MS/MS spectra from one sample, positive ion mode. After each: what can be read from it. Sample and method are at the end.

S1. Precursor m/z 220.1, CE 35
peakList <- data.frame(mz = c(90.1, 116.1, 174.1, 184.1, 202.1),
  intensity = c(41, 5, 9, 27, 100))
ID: Tentative composition C9H18NO5+. Retention 14.8 min.

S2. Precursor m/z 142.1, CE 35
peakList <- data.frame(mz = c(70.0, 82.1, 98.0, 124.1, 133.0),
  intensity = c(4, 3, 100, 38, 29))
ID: Tentative composition C6H12N3O+. A better scan would help confirm this. Retention 14.8 min.

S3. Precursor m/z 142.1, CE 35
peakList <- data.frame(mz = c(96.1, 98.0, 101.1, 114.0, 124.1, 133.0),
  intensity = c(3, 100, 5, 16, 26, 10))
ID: Tentative composition C6H12N3O+. A better scan would help confirm this. Retention 14.8 min.

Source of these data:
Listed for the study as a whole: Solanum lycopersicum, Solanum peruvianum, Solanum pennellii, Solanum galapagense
MS platform: LTQ-FT (Thermo Fisher Scientific)
Sample: organism: Solanum peruvianum; tissue: fruit; cultivar: LA3858
Project: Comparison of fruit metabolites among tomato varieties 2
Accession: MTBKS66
